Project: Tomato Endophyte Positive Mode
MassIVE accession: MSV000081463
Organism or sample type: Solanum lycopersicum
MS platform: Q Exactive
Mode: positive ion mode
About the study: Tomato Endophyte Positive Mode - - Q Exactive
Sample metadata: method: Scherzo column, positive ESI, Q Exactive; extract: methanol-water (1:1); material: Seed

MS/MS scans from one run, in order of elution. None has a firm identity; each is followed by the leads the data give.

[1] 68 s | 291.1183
strong (>30%): 84.0446 [C4H6NO+] 97.0286 [C5H5O2+] 130.0501 [C5H8NO3+] 208.0609 [C10H10NO4+ (loss of CH9NO3)] 225.0875 [C10H13N2O4+ (loss of CH6O3)] 273.1082 [C11H17N2O6+ (loss of H2O)]
medium (5-30%): 81.0338 [C5H5O+] 85.0287 [C4H5O2+] 96.0446 [C5H6NO+] 134.0602 [C8H8NO+] 142.0500 [C6H8NO3+] 147.0769 [C5H11N2O3+] 157.0611 [C6H9N2O3+] 162.0552 [C9H8NO2+] 164.0709 [C9H10NO2+] 180.0656 [C9H10NO3+] 192.0659 [C10H10NO3+ (loss of CH9NO4)] 209.0921 [C10H13N2O3+ (loss of CH6O4)] 237.0867 [C11H13N2O4+ (loss of 3 H2O)] 238.0712 [C11H12NO5+ (loss of 2 H2O + NH3)] 256.0816 [C11H14NO6+ (loss of H2O + NH3)] 291.1188 [precursor]
Identity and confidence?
Ion C11H19N2O7+, likely [M+H]+ of C11H18N2O7; structure open. Likely class: Carboxylic acids and derivatives. (p = 0.75).
Chance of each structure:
  Chrysopine, NC(=O)CCC1NCC2(OCC(O)C(O)C2O)OC1=O as [M+H]+ 0.25
  NC(=O)CCC(NCC(=O)C(O)C(O)C(O)CO)C(=O)O as [M+H-H2O]+ 0.21
  none of these 0.54

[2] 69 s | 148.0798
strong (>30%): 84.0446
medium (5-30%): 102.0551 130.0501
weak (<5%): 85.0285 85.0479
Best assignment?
Likely Glutamine, NC(=O)CCC(N)C(=O)O (C5H10N2O3, [M+H]+). Likely class: Carboxylic acids and derivatives. What was isolated is the M+1 isotope of that ion. (p = 0.85)

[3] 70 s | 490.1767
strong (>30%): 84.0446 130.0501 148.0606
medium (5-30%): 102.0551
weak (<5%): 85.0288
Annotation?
Likely magnesium adduct ion: MgC17H30N4O11+. (p = 0.56)

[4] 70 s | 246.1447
strong (>30%): 72.0812 [C4H10N+] 130.0501 [C5H8NO3+] 147.0766 [C5H11N2O3+ (loss of C5H9NO)]
medium (5-30%): 84.0446 [C4H6NO+] 84.0811 [C5H10N+] 97.0285 [C5H5O2+] 246.1458 [precursor]
weak (<5%): 70.0655 83.0497 101.0711 [C4H9N2O+] 102.0552 110.0601 112.0395 114.0550 117.1023 129.1023 130.0863 138.0551 147.1130 156.0658 228.0872 229.1189
What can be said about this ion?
Tentatively H-Val-Gln-OH, CC(C)C(N)C(=O)NC(CCC(N)=O)C(=O)O or a related isomer (C10H19N3O4, [M+H]+). Likely class: Carboxylic acids and derivatives. (p = 0.64).
Chance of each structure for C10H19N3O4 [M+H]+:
  H-Val-Gln-OH, CC(C)C(N)C(=O)NC(CCC(N)=O)C(=O)O 0.64
  none of these 0.36

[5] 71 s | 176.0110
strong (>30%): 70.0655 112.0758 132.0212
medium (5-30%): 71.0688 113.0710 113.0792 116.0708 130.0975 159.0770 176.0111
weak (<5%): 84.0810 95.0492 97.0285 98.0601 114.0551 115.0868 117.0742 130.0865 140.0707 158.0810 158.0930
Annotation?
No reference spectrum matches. No confident formula. Neutral losses: CO2 to 132.0212.

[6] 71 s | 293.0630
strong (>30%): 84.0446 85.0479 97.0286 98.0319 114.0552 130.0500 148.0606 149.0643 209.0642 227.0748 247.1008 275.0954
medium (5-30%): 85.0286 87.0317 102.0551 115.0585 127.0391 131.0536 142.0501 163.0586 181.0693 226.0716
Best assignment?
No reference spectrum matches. No confident formula. Fragments with one fitting formula: 142.0501 C6H8NO3+, 130.0500 C5H8NO3+, 127.0391 C6H7O3+, 114.0552 C5H8NO2+, 102.0551 C4H8NO2+, 97.0286 C5H5O2+, 85.0286 C4H5O2+, 84.0446 C4H6NO+. Commonly read as 84.0446 (glutamate or glutamine fragment), though other structures fit.

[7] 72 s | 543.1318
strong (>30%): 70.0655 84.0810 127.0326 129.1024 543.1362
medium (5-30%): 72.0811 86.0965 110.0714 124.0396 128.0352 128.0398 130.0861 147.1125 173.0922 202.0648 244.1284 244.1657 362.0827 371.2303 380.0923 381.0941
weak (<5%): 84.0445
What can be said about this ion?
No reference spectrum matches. No confident formula. Fragments with one fitting formula: 173.0922 C7H13N2O3+, 147.1125 C6H15N2O2+, 129.1024 C6H13N2O+, 124.0396 C6H6NO2+, 110.0714 C5H8N3+, 86.0965 C5H12N+, 84.0810 C5H10N+, 84.0445 C4H6NO+, 72.0811 C4H10N+, 70.0655 C4H8N+. Commonly read as 110.0714 (histidine immonium), 86.0965 (leucine or isoleucine immonium), 84.0810 (lysine or pipecolate immonium), though other structures fit.

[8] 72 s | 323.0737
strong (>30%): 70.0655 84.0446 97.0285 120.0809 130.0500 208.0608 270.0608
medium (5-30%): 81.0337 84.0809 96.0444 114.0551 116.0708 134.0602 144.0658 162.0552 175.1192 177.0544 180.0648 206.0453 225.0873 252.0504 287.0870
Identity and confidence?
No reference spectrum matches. No confident formula. Fragments with one fitting formula: 144.0658 C6H10NO3+, 130.0500 C5H8NO3+, 120.0809 C8H10N+, 116.0708 C5H10NO2+, 114.0551 C5H8NO2+, 97.0285 C5H5O2+, 96.0444 C5H6NO+, 84.0809 C5H10N+, 84.0446 C4H6NO+, 81.0337 C5H5O+, 70.0655 C4H8N+. Commonly read as 120.0809 (phenylalanine immonium), 84.0446 (glutamate or glutamine fragment), 70.0655 (proline immonium), though other structures fit.

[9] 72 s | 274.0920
strong (>30%): 84.0810 [C5H10N+] 86.0966 [C5H12N+] 97.0285 [C5H5O2+] 129.1024 144.1021 [C7H14NO2+] 161.1287 226.0713 [C10H12NO5+ (loss of CH4O2)]
medium (5-30%): 70.0655 [C4H8N+] 72.0811 [C4H10N+] 81.0337 [C5H5O+] 84.0446 [C4H6NO+] 112.0395 [C5H6NO2+] 116.0707 [C5H10NO2+] 130.0502 [C5H8NO3+] 134.0601 [C8H8NO+] 143.0578 144.0657 [C6H10NO3+] 161.0926 162.0553 [C9H8NO2+] 180.0658 [C9H10NO3+ (loss of C2H6O4)] 208.0607 [C10H10NO4+ (loss of CH6O3)] 274.0920 [precursor]
Identity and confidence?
Composition C11H16NO7+; not identified further. This scan alone may not settle the call. (p = 0.90)

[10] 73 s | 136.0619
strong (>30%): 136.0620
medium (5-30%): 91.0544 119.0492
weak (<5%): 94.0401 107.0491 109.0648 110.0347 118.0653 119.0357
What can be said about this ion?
Composition C5H6N5+; not identified further.

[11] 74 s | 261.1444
strong (>30%): 86.0966 [C5H12N+]
medium (5-30%): 72.0811 [C4H10N+] 84.0446 [C4H6NO+] 102.0552 [C4H8NO2+] 130.0500 [C5H8NO3+] 144.0658 [C6H10NO3+] 148.0607 [C5H10NO4+] 162.0764 [C6H12NO4+ (loss of C5H9NO)] 261.1438 [precursor]
weak (<5%): 84.0810 85.0842 87.0999 131.0538 147.0766 167.0819
Identity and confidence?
Ion C11H21N2O5+, likely [M+H]+ of C11H20N2O5; structure open. Likely class: Carboxylic acids and derivatives. (p = 0.97).
Chance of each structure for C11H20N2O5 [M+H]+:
  Leu-Glu, CC(C)CC(N)C(=O)NC(CCC(=O)O)C(=O)O 0.30
  none of these 0.70

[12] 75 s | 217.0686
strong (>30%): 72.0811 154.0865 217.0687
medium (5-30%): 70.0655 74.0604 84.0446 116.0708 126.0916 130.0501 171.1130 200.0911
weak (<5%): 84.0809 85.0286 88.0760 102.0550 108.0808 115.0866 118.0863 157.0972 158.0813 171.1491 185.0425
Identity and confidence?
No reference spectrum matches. No confident formula. Fragments with one fitting formula: 84.0446 C4H6NO+, 74.0604 C3H8NO+, 70.0655 C4H8N+.

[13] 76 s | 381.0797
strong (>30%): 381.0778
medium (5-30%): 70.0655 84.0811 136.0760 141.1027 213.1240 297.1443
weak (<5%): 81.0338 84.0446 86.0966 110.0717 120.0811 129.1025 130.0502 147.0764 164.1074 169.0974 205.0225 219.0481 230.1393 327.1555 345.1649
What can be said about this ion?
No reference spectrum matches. No confident formula. Fragments with one fitting formula: 169.0974 C8H13N2O2+, 164.1074 C10H14NO+, 147.0764 C5H11N2O3+, 141.1027 C7H13N2O+, 136.0760 C8H10NO+, 130.0502 C5H8NO3+, 129.1025 C6H13N2O+, 120.0811 C8H10N+, 86.0966 C5H12N+, 84.0811 C5H10N+, 84.0446 C4H6NO+, 81.0338 C5H5O+, 70.0655 C4H8N+. Commonly read as 136.0760 (tyrosine immonium), 120.0811 (phenylalanine immonium), 86.0966 (leucine or isoleucine immonium), though other structures fit.

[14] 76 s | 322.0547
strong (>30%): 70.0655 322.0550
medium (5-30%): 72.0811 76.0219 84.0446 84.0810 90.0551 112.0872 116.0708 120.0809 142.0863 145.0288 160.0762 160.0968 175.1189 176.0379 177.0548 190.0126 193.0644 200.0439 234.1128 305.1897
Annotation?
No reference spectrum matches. Ranked ion formulas (unconfirmed): C15H13FNO4S+ (72% of fragment height). Neutral losses: C5H8O4 to 190.0126. Fragments with one fitting formula: 120.0809 C8H10N+, 116.0708 C5H10NO2+, 112.0872 C5H10N3+, 90.0551 C3H8NO2+, 84.0810 C5H10N+, 84.0446 C4H6NO+, 72.0811 C4H10N+, 70.0655 C4H8N+. Commonly read as 120.0809 (phenylalanine immonium), 84.0810 (lysine or pipecolate immonium), 84.0446 (glutamate or glutamine fragment), though other structures fit.

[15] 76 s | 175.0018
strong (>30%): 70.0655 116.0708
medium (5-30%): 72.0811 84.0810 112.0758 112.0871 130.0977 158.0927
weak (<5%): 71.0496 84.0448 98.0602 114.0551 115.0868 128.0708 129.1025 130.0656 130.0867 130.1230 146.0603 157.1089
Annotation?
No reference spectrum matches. No confident formula.

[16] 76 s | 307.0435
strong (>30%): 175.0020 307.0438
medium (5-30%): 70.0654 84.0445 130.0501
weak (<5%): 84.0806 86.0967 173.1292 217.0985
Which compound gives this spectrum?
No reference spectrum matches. Ranked ion formulas (unconfirmed): C8H12N4O7P+ (89% of fragment height). Neutral losses: C5H8O4 to 175.0020. Fragments with one fitting formula: 130.0501 C5H8NO3+, 84.0445 C4H6NO+, 70.0654 C4H8N+.

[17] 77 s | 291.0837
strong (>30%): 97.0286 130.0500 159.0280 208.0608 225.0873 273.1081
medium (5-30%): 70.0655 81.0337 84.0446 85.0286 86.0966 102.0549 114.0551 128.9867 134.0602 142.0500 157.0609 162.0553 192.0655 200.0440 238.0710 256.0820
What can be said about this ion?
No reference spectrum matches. No confident formula. Fragments with one fitting formula: 157.0609 C6H9N2O3+, 142.0500 C6H8NO3+, 130.0500 C5H8NO3+, 114.0551 C5H8NO2+, 102.0549 C4H8NO2+, 97.0286 C5H5O2+, 86.0966 C5H12N+, 85.0286 C4H5O2+, 84.0446 C4H6NO+, 81.0337 C5H5O+, 70.0655 C4H8N+. Commonly read as 84.0446 (glutamate or glutamine fragment), though other structures fit.

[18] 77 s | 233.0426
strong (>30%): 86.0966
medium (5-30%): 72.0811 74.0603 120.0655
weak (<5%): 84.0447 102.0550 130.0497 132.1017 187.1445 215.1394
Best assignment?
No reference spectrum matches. No confident formula. Fragments with one fitting formula: 74.0603 C3H8NO+, 72.0811 C4H10N+.

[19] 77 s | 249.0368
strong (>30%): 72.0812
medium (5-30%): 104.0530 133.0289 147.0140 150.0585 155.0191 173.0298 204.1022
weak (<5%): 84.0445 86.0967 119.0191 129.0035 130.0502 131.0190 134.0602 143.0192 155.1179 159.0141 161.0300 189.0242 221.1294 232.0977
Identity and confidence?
Ion formula probably C10H10NaO6+. This ion alone may not settle the call. Some main peaks are unassigned, so the spectrum may be mixed.

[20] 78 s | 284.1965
strong (>30%): 81.0450 [C4H5N2+] 152.0569 266.1864 [C14H24N3O2+ (loss of H2O)] 284.1968 [precursor]
medium (5-30%): 95.0605 [C5H7N2+] 107.0605 [C6H7N2+] 124.0871 [C6H10N3+] 125.0711 [C6H9N2O+] 142.0977 [C6H12N3O+] 248.1758 [C14H22N3O+ (loss of 2 H2O)]
weak (<5%): 70.0655 80.0498 83.0605 85.0285 110.0716 116.0708 122.0274 141.1027 150.0778 153.0411 169.0975
What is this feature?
Ion formula probably C14H26N3O3+. This scan alone may not settle the call. (p = 0.70)

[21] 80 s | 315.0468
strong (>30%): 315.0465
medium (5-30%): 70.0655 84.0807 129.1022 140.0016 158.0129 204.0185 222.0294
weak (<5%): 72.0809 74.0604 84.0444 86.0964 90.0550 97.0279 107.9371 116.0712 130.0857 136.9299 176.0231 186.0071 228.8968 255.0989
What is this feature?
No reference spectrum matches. No confident formula. Fragments with one fitting formula: 90.0550 C3H8NO2+, 86.0964 C5H12N+, 84.0807 C5H10N+, 84.0444 C4H6NO+, 74.0604 C3H8NO+, 72.0809 C4H10N+, 70.0655 C4H8N+. Commonly read as 84.0807 (lysine or pipecolate immonium), 70.0655 (proline immonium), though other structures fit.

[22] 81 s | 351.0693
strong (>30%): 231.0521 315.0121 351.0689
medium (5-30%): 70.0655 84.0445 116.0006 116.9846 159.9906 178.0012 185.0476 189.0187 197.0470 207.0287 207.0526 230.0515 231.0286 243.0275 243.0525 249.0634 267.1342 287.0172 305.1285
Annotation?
Reads as metal adduct ion. (p = 0.51)
